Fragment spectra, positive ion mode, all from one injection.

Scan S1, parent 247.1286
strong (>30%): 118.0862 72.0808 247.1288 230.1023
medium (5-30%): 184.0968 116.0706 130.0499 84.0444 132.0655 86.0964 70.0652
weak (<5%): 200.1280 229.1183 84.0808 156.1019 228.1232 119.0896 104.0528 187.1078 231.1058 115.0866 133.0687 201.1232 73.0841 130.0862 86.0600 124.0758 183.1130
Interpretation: Tentatively gamma-glutamylvaline, CC(C)C(NC(=O)CCC(N)C(=O)O)C(=O)O (C10H18N2O5, [M+H]+). Likely class: Carboxylic acids and derivatives. Confidence 0.68. It comes off at 141 s.
Fragment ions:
  247.1288: C10H19N2O5+ precursor
  230.1023: C10H16NO5+
  229.1183: C10H17N2O4+
  184.0968: C9H14NO3+
  132.0655: C5H10NO3+
  130.0499: C5H8NO3+
  118.0862: C5H12NO2+
  116.0706: C5H10NO2+
  86.0964: C5H12N+
  84.0808: C5H10N+
  84.0444: C4H6NO+
  72.0808: C4H10N+
  70.0652: C4H8N+
Possible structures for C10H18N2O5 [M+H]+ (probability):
  gamma-glutamylvaline, CC(C)C(NC(=O)CCC(N)C(=O)O)C(=O)O 0.68
  2-amino-5-[[(1S)-1-carboxybutyl]amino]-5-oxopentanoic acid, CCCC(NC(=O)CCC(N)C(=O)O)C(=O)O 0.04
  none of these 0.28

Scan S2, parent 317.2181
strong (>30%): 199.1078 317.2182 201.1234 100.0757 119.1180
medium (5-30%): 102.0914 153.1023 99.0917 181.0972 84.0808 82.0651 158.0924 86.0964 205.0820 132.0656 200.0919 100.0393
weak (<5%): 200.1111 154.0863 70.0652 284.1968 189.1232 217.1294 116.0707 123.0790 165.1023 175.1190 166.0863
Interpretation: Likely formula C14H28N4O4 ([M+H]+, ion C14H29N4O4+). Confidence 0.88. It comes off at 142 s.
Fragment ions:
  317.2182: C14H29N4O4+ precursor
  201.1234: C9H17N2O3+
  200.0919: C9H14NO4+
  199.1078: C9H15N2O3+
  158.0924: C6H12N3O2+
  154.0863: C8H12NO2+
  153.1023: C8H13N2O+
  132.0656: C5H10NO3+
  119.1180: C5H15N2O+
  102.0914: C5H12NO+
  100.0757: C5H10NO+
  100.0393: C4H6NO2+
  99.0917: C5H11N2+
  86.0964: C5H12N+
  84.0808: C5H10N+
  82.0651: C5H8N+
  70.0652: C4H8N+
Possible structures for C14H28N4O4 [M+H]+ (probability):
  NCCCCCN(O)C(=O)CCC(=O)NCCCCC=NO (in silico) 0.22
  none of these 0.78

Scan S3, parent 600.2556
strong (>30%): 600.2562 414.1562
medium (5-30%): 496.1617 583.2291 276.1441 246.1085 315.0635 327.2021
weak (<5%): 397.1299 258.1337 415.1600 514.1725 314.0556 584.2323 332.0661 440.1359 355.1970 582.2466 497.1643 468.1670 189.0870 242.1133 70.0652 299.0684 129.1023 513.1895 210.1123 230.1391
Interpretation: Neutral losses: NH3 to 583.2291. Fragments with one fitting formula: 129.1023 C6H13N2O+, 70.0652 C4H8N+. Candidate ion formulas, none certain: C31H34N7O6+ 0.16. It comes off at 144 s.

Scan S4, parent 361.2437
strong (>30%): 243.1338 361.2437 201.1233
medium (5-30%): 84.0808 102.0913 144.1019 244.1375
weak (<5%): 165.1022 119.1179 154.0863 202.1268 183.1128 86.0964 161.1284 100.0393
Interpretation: [M+H]+ of C16H32N4O5, probably CC(=O)N(O)CCCCCNC(=O)CCC(=O)N(O)CCCCCN. Confidence 0.76. It comes off at 145 s.
Fragment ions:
  361.2437: C16H33N4O5+ precursor
  243.1338: C11H19N2O4+
  201.1233: C9H17N2O3+
  165.1022: C9H13N2O+
  144.1019: C7H14NO2+
  102.0913: C5H12NO+
  84.0808: C5H10N+
Possible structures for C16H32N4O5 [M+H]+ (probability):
  CC(=O)N(O)CCCCCNC(=O)CCC(=O)N(O)CCCCCN 0.76
  none of these 0.24

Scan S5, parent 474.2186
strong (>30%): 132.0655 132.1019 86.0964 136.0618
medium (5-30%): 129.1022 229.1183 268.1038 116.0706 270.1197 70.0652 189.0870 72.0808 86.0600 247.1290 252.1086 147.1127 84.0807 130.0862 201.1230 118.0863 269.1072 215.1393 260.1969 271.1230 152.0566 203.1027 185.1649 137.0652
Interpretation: Fragments with one fitting formula: 147.1127 C6H15N2O2+, 136.0618 C5H6N5+, 132.1019 C6H14NO2+, 132.0655 C5H10NO3+, 130.0862 C6H12NO2+, 129.1022 C6H13N2O+, 118.0863 C5H12NO2+, 116.0706 C5H10NO2+, 86.0964 C5H12N+, 86.0600 C4H8NO+, 84.0807 C5H10N+, 72.0808 C4H10N+, 70.0652 C4H8N+. Possible markers: 136.0618 (protonated adenine), 86.0964 (leucine or isoleucine immonium), 70.0652 (proline immonium). It comes off at 145 s.

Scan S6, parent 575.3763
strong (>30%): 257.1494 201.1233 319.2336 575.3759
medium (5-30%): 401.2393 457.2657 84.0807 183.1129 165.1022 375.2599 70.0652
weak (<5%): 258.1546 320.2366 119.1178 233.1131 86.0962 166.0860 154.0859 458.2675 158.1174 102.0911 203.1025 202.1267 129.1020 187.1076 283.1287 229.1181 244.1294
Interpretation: Tentatively CCC(=O)N(O)CCCCCNC(=O)CCC(=O)N(O)CCCCCNC(=O)CCC(=O)N(O)CCCCCN or a related isomer (C26H50N6O8, [M+H]+). Likely class: Fatty Acyls. Confidence 0.53. It comes off at 145 s.
Fragment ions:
  575.3759: C26H51N6O8+ precursor
  457.2657: C21H37N4O7+
  401.2393: C18H33N4O6+
  375.2599: C17H35N4O5+
  319.2336: C14H31N4O4+
  257.1494: C12H21N2O4+
  201.1233: C9H17N2O3+
  183.1129: C9H15N2O2+
  165.1022: C9H13N2O+
  84.0807: C5H10N+
  70.0652: C4H8N+
Possible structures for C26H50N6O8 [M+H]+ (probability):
  CCC(=O)N(O)CCCCCNC(=O)CCC(=O)N(O)CCCCCNC(=O)CCC(=O)N(O)CCCCCN 0.30
  CC(=O)N(O)CCCCCCNC(=O)CCC(=O)N(O)CCCCCNC(=O)CCC(=O)N(O)CCCCCN (in silico) 0.04
  none of these 0.66

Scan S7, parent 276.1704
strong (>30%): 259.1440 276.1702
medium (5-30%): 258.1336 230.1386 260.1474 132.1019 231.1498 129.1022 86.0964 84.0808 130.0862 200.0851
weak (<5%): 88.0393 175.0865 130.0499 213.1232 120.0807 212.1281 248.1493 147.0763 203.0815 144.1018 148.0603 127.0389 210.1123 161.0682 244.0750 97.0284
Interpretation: Tentative composition C15H22N3O2+. This spectrum alone may not be enough to confirm it. Confidence 0.75. It comes off at 146 s.
Fragment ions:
  276.1702: C15H22N3O2+ precursor
  259.1440: C15H19N2O2+
  231.1498: C14H19N2O+
  175.0865: C10H11N2O+
  132.1019: C6H14NO2+
  130.0862: C6H12NO2+
  129.1022: C6H13N2O+
  88.0393: C3H6NO2+
  86.0964: C5H12N+
  84.0808: C5H10N+

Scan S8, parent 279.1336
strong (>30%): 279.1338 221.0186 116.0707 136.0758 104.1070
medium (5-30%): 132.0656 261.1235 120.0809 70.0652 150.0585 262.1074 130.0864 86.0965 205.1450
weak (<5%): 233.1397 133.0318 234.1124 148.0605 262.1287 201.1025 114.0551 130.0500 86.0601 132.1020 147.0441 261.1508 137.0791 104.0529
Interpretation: Tentative composition C14H19N2O4+. Likely class: Carboxylic acids and derivatives. Confidence 0.83. It comes off at 148 s.
Fragment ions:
  279.1338: C14H19N2O4+ precursor
  262.1074: C14H16NO4+
  261.1235: C14H17N2O3+
  234.1124: C13H16NO3+
  201.1025: C12H13N2O+
  148.0605: C5H10NO4+
  147.0441: C9H7O2+
  136.0758: C8H10NO+
  132.1020: C6H14NO2+
  132.0656: C5H10NO3+
  130.0864: C6H12NO2+
  130.0500: C5H8NO3+
  120.0809: C8H10N+
  116.0707: C5H10NO2+
  114.0551: C5H8NO2+
  104.1070: C5H14NO+
  86.0965: C5H12N+
  86.0601: C4H8NO+
  70.0652: C4H8N+

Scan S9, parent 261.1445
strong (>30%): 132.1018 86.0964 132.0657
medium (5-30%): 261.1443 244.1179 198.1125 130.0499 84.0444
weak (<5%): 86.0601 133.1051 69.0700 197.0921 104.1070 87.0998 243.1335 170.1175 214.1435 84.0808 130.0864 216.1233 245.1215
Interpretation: Tentatively 2-[[(4S)-4-amino-4-carboxybutanoyl]amino]hexanoic acid, CCCCC(NC(=O)CCC(N)C(=O)O)C(=O)O or a related isomer (C11H20N2O5, [M+H]+). Confidence 0.51. It comes off at 148 s.
Fragment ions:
  261.1443: C11H21N2O5+ precursor
  244.1179: C11H18NO5+
  198.1125: C10H16NO3+
  132.1018: C6H14NO2+
  132.0657: C5H10NO3+
  130.0499: C5H8NO3+
  86.0964: C5H12N+
  84.0444: C4H6NO+
Possible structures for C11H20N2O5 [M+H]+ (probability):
  gamma-Glutamylleucine, CC(C)CC(NC(=O)CCC(N)C(=O)O)C(=O)O 0.30
  gamma-Glu-Ile, CCC(C)C(NC(=O)CCC(N)C(=O)O)C(=O)O 0.15
  2-[[(4S)-4-amino-4-carboxybutanoyl]amino]hexanoic acid, CCCCC(NC(=O)CCC(N)C(=O)O)C(=O)O 0.08
  none of these 0.47

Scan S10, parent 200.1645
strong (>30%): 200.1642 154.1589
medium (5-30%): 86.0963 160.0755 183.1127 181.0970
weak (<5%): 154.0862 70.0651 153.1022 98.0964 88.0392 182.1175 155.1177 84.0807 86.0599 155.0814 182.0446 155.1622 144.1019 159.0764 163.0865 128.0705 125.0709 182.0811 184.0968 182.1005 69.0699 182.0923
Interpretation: Likely formula C11H21NO2 ([M+H]+, ion C11H22NO2+). Likely class: Carboxylic acids and derivatives. Confidence 0.80. It comes off at 149 s.
Fragment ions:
  200.1642: C11H22NO2+ precursor
  154.1589: C10H20N+
  144.1019: C7H14NO2+
  98.0964: C6H12N+
  88.0392: C3H6NO2+
  86.0963: C5H12N+
  86.0599: C4H8NO+
  84.0807: C5H10N+
  70.0651: C4H8N+

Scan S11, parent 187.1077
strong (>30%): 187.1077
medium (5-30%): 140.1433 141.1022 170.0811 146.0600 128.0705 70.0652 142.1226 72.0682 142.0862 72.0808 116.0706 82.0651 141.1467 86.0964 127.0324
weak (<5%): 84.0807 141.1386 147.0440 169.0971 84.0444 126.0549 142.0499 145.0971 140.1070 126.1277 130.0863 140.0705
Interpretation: Likely formula C8H14N2O3 ([M+H]+, ion C8H15N2O3+). Confidence 0.87. It comes off at 150 s.
Fragment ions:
  187.1077: C8H15N2O3+ precursor
  170.0811: C8H12NO3+
  169.0971: C8H13N2O2+
  145.0971: C6H13N2O2+
  142.0862: C7H12NO2+
  142.0499: C6H8NO3+
  141.1022: C7H13N2O+
  140.0705: C7H10NO2+
  130.0863: C6H12NO2+
  128.0705: C6H10NO2+
  126.0549: C6H8NO2+
  116.0706: C5H10NO2+
  86.0964: C5H12N+
  84.0807: C5H10N+
  84.0444: C4H6NO+
  82.0651: C5H8N+
  72.0808: C4H10N+
  70.0652: C4H8N+

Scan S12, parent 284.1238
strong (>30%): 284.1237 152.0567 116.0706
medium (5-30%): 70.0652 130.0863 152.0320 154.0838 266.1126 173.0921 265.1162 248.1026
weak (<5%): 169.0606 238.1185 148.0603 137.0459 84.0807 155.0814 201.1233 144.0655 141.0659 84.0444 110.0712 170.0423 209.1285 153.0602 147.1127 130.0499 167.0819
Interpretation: Tentative composition C12H18N3O5+. It comes off at 151 s.

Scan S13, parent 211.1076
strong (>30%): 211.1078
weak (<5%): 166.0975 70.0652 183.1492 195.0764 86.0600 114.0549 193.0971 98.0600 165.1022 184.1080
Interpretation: Tentative composition C10H15N2O3+. Confidence 0.77. It comes off at 152 s.
Fragment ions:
  211.1078: C10H15N2O3+ precursor
  195.0764: C9H11N2O3+
  193.0971: C10H13N2O2+
  165.1022: C9H13N2O+
  114.0549: C5H8NO2+
  98.0600: C5H8NO+
  86.0600: C4H8NO+
  70.0652: C4H8N+
Possible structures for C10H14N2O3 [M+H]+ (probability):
  Cyclic-Pro-hyp, O=C1C2CC(O)CN2C(=O)C2CCCN12 0.46
  Pelopurin A, O=C1C2CCCN2C(=O)C2(O)CCCN12 0.12
  none of these 0.42

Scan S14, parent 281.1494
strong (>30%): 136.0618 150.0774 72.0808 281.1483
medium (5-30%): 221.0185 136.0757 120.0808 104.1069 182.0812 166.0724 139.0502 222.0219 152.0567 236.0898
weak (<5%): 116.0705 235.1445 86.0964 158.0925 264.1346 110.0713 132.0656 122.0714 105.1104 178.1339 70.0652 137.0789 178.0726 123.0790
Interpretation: Tentative composition C14H21N2O4+. This spectrum alone may not be enough to confirm it. It comes off at 153 s.

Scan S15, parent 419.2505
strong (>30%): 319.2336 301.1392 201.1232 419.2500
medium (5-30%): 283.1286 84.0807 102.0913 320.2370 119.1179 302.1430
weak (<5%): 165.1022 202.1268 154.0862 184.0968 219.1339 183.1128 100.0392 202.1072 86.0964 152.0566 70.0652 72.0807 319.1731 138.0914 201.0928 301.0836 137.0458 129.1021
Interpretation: Tentatively bisucaberin B, NCCCCCN(O)C(=O)CCC(=O)NCCCCCN(O)C(=O)CCC(=O)O (C18H34N4O7, [M+H]+). Likely class: Fatty Acyls. Confidence 0.60. It comes off at 154 s.
Fragment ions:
  419.2500: C18H35N4O7+ precursor
  319.2336: C14H31N4O4+
  301.1392: C13H21N2O6+
  201.1232: C9H17N2O3+
  165.1022: C9H13N2O+
  119.1179: C5H15N2O+
  102.0913: C5H12NO+
  84.0807: C5H10N+
Possible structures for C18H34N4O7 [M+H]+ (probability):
  bisucaberin B, NCCCCCN(O)C(=O)CCC(=O)NCCCCCN(O)C(=O)CCC(=O)O 0.60
  none of these 0.40

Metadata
Source: Micromonospora chokoriensis
Acquired on: Q Exactive
Preparation in this study: Bligh and Dyer liquid-liquid extraction of agar-grown cultures; dried lower layer reconstituted in methanol; LC-MS/MS on Q Exactive.
Extract: Bligh and Dyer extraction, lower layer, methanol reconstituted
Medium: A1 agar
Method: Q Exactive
Title: Micromonospora DesFerrioxamines
Keywords: Micromonospora, Desferrioxamine, Ferrioxamine
